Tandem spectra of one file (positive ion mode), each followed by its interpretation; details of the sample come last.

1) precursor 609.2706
55.055,"8" <C4H7+>|67.055,"17" <C5H7+>|69.071,"6" <C5H9+>|79.055,"17" <C6H7+>|81.071,"17" <C6H9+>|91.055,"13" <C7H7+>|93.070,"15" <C7H9+>|95.086,"12" <C7H11+>|105.070,"11" <C8H9+>|107.086,"10" <C8H11+>|109.102,"5" <C8H13+>|117.070,"5" <C9H9+>|119.086,"8" <C9H11+>|121.102,"6" <C9H13+>|131.086,"10" <C10H11+>|133.101,"6" <C10H13+>|145.101,"13" <C11H13+>|159.117,"5" <C12H15+>|275.201,"10" <C18H27O2+>|531.240,"24" <C33H31N4O3+ (loss of C2H6O3)>|549.250,"11" <C33H33N4O4+ (loss of C2H4O2)>|609.271,"100" <C35H37N4O6+ precursor>
Assignment: Ion formula probably C35H37N4O6+. (p = 0.57). Energy setting: 27.5.

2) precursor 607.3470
55.055,"22" <C4H7+>|67.055,"71" <C5H7+>|69.034,"25" <C4H5O+>|69.071,"26" <C5H9+>|79.055,"59" <C6H7+>|81.034,"71" <C5H5O+>|81.071,"100" <C6H9+>|83.050,"16" <C5H7O+>|83.086,"17" <C6H11+>|91.055,"42" <C7H7+>|93.070,"65" <C7H9+>|95.050,"18" <C6H7O+>|95.086,"30" <C7H11+>|105.070,"26" <C8H9+>|107.086,"32" <C8H11+>|117.070,"16" <C9H9+>|121.101,"21" <C9H13+>|131.086,"19" <C10H11+>|149.132,"23" <C11H17+>|159.117,"17" <C12H15+>|195.138,"22" <C12H19O2+>|607.347,"91" <C33H51O10+ precursor>
Assignment: Ion formula probably C33H51O10+. (p = 0.78). Energy setting: 27.5.

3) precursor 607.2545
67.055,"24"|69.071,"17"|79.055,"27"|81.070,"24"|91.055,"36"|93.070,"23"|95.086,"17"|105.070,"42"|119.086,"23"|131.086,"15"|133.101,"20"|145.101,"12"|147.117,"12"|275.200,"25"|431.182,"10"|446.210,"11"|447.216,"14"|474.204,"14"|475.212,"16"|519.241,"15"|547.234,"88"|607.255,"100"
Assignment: Precursor loses C2H4O2 to 547.234, C5H8O4 to 475.212. Fragments with one fitting formula: 147.117 C11H15+, 145.101 C11H13+, 133.101 C10H13+, 131.086 C10H11+, 119.086 C9H11+, 105.070 C8H9+, 95.086 C7H11+, 93.070 C7H9+, 91.055 C7H7+, 81.070 C6H9+. Possible markers: 91.055 (benzyl or tropylium). Energy setting: 27.5.

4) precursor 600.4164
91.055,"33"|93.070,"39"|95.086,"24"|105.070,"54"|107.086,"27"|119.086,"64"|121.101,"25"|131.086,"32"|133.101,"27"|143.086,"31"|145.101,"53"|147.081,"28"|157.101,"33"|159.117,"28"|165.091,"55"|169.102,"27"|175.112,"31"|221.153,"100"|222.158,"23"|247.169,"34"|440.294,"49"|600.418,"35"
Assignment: Fragments with one fitting formula: 169.102 C13H13+, 165.091 C10H13O2+, 159.117 C12H15+, 157.101 C12H13+, 145.101 C11H13+, 143.086 C11H11+, 133.101 C10H13+, 131.086 C10H11+, 121.101 C9H13+, 119.086 C9H11+, 107.086 C8H11+, 105.070 C8H9+, 95.086 C7H11+, 93.070 C7H9+. Energy setting: 27.5.

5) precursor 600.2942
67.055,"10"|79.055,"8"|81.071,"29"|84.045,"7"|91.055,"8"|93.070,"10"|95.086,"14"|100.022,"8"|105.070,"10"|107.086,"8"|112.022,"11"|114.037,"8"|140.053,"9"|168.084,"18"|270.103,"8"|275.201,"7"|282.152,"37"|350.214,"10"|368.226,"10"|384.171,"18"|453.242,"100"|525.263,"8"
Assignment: Fragments with one fitting formula: 107.086 C8H11+, 105.070 C8H9+, 95.086 C7H11+, 93.070 C7H9+, 91.055 C7H7+, 84.045 C4H6NO+, 79.055 C6H7+. Formula candidates: C28H46N3O9S+ (89% of fragment height). Energy setting: 27.5.

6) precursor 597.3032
55.055,"13" <C4H7+>|57.034,"11" <C3H5O+>|67.055,"34" <C5H7+>|69.071,"18" <C5H9+>|79.055,"14" <C6H7+>|81.034,"10" <C5H5O+>|81.070,"33" <C6H9+>|83.086,"11" <C6H11+>|91.055,"8" <C7H7+>|93.070,"12" <C7H9+>|95.086,"29" <C7H11+>|98.985,"29" <H4O4P+>|105.070,"9" <C8H9+>|107.086,"10" <C8H11+>|109.029,"14" <C6H5O2+>|109.101,"14" <C8H13+>|121.101,"9" <C9H13+>|133.102,"7" <C10H13+>|155.010,"6" <C3H8O5P+>|261.037,"10" <C6H14O9P+>|263.236,"6" <C18H31O+>|337.274,"100" <C21H37O3+>
Assignment: Tentatively the lipid LPI 18:2 (C27H49O12P, [M+H]+). (p = 0.59). Energy setting: 27.5.

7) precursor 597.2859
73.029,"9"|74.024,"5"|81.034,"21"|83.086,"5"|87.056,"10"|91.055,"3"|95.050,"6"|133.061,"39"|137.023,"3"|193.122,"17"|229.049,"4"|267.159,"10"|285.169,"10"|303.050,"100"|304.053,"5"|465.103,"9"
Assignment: Fragments with one fitting formula: 95.050 C6H7O+, 87.056 C3H7N2O+. Energy setting: 27.5.

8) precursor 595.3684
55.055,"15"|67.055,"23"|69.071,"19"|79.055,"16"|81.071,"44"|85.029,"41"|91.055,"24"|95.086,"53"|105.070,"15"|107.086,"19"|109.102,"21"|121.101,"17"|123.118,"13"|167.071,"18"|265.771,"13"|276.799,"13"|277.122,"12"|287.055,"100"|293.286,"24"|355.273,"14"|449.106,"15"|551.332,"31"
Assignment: Fragments with one fitting formula: 167.071 C9H11O3+, 121.101 C9H13+, 109.102 C8H13+, 107.086 C8H11+, 105.070 C8H9+, 95.086 C7H11+, 91.055 C7H7+. Possible markers: 91.055 (benzyl or tropylium). Energy setting: 27.5.

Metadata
Source given for the study: Sesbania cannabina
Instrument: Q Exactive
Title: Reference metabolome of Sesbania cannabina, several tissues, redundant spectra removed
